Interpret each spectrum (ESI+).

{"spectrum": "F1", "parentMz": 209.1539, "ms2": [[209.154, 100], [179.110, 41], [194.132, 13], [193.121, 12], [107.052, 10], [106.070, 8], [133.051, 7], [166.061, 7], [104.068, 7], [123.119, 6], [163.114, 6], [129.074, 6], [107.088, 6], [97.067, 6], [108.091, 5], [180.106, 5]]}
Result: The ion is C13H21O2+. A better scan would help confirm this. RT = 5.5 min

{"spectrum": "F2", "parentMz": 934.6414, "ms2": [[259.169, 100, "C17H23O2+"], [527.298, 83], [471.241, 66, "C27H35O7+"], [415.176, 46, "C23H27O7+"], [637.303, 40, "C36H45O10+"], [528.304, 38], [581.242, 30, "C32H37O10+"], [675.356, 26], [260.172, 26], [416.179, 24, "C30H24O2+•"], [619.292, 21], [472.244, 19], [529.308, 16], [583.356, 15, "C34H49NO7+•"], [731.415, 15], [219.172, 15], [693.356, 15], [563.221, 14], [639.430, 14, "C39H59O7+"], [582.241, 14], [638.305, 11], [640.429, 10], [335.212, 9], [323.186, 8, "C18H27O5+"], [564.228, 8], [749.427, 8, "C44H61O10+"], [694.362, 7], [621.291, 7], [620.294, 6], [275.172, 5], [732.424, 5], [676.345, 5], [677.359, 5], [203.107, 5, "C13H15O2+"], [471.163, 5, "C32H23O4+"], [788.478, 5]]}
Result: Tentative composition C56H88NO10+. This ion alone may not settle the call. RT = 8.7 min

{"spectrum": "F3", "parentMz": 383.3959, "ms2": [[282.315, 100, "C19H40N+"], [383.399, 64, "precursor"], [340.397, 35, "C23H50N+ (HNCO lost)"], [283.321, 26], [340.365, 14], [341.398, 9], [296.329, 7], [312.319, 6], [381.417, 6], [313.323, 5, "C19H41N2O+ (C5H10 lost)"], [338.375, 5], [284.317, 4]]}
Result: Likely formula C24H50N2O ([M+H]+, ion C24H51N2O+). RT = 9.5 min.
Chance of each structure for C24H50N2O [M+H]+: CCCCCCCCCCCCCCCCCCNCCCCNC(C)=O 43%; something else 57%

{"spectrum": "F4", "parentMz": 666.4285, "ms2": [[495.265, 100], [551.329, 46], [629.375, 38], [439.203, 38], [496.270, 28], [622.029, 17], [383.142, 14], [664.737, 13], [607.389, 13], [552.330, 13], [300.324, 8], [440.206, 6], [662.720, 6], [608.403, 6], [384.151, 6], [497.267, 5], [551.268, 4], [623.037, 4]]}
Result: No confident formula. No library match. RT = 9.6 min

{"spectrum": "F5", "parentMz": 917.7158, "ms2": [[917.723, 100, "precursor"], [915.701, 31], [637.473, 19], [635.469, 13], [317.214, 13, "C20H29O3+"], [319.226, 8], [263.234, 8, "C16H32NaO+"], [195.122, 8, "C8H19O5+"], [599.493, 8, "C35H67O7+"], [600.524, 7, "C41H69NaO+•"], [621.486, 6, "C39H66NaO4+"], [254.247, 5], [915.489, 5], [639.473, 5], [638.486, 5], [302.205, 5, "C23H26+•"]]}
Result: Tentative composition C57H98NaO7+. RT = 11.0 min

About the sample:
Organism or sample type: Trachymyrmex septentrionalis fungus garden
Mass spectrometer: maXis
This injection: extract: dichloromethane:methanol 2:1; method: C18 reversed phase, ESI positive, maXis Q-TOF; material: fungus garden
Dataset: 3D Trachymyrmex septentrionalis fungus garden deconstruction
